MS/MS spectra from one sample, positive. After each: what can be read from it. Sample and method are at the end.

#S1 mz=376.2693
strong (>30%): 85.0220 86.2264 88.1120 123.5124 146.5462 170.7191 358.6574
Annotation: The ion is C19H38NO6+. This scan alone may not settle the call. Much of the strong signal is not assigned to this ion. The spectrum may be mixed. Observed at 844 s. CE 30.

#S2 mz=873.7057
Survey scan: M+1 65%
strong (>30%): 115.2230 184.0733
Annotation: Ion formula probably C49H98N2O8P+. Observed at 845 s. CE 30.
Assigned peaks: m/z 184.0733 C5H15NO4P+

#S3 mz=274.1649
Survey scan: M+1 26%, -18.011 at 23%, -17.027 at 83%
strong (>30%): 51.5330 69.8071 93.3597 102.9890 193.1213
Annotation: Ion formula probably C13H24NO5+. This scan alone may not settle the call. Observed at 844 s. CE 30.

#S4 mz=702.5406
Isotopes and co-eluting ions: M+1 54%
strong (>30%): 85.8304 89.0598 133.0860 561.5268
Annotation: Ion formula probably C39H77NO7P+. This scan alone may not settle the call. Estimated probability 0.77. Observed at 845 s. CE 30.

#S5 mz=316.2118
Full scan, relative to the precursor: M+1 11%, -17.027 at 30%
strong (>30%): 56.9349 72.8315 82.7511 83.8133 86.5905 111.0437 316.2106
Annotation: The ion is C16H30NO5+. This scan alone may not settle the call. Much of the strong signal is not assigned to this ion. Observed at 845 s. CE 30.

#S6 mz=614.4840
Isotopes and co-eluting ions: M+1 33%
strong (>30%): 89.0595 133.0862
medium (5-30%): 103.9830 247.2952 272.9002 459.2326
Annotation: Ion formula probably C31H68NO10+. Estimated probability 0.57. Observed at 843 s. CE 30.
Chance of each structure for C31H64O10 [M+NH4]+: CCCCCCCCCCCCCOCCOCCOCCOCCOCCOCCOCCOCCOCCO 0.16; other 0.84
Assigned peaks: m/z 89.0595 C4H9O2+; m/z 133.0862 C6H13O3+

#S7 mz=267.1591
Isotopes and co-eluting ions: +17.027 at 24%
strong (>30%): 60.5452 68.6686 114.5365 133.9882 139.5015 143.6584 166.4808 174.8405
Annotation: Ion formula probably C15H23O4+. This scan alone may not settle the call. Much of the strong signal is not assigned to this ion. Observed at 845 s. CE 30.

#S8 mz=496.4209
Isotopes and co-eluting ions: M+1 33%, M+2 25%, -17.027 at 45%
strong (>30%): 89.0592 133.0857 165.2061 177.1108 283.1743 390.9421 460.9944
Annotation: Ion C26H58NO7+, likely [M+NH4]+ of C26H54O7; structure open. This scan alone may not settle the call. Estimated probability 0.90. Observed at 845 s. CE 30.
Chance of each structure for C26H54O7 [M+NH4]+: 3,6,9,12,15,18-Hexaoxadotriacontan-1-ol, CCCCCCCCCCCCCCOCCOCCOCCOCCOCCOCCO 0.34; other 0.66
Assigned peaks: m/z 283.1743 C12H27O7+

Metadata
Organism: Caenorhabditis elegans
Instrument: Thermo Orbitrap ID-X Tribrid
Method: positive mode lipidomics, C18
Genotype: osm-8(dr170) mutant
Material: whole worms (day 1 adults)
Time: day 1 adult
Medium: NGM plates with OP50, 51 mM NaCl
Sample: sample source: C.Elegans tissue
Data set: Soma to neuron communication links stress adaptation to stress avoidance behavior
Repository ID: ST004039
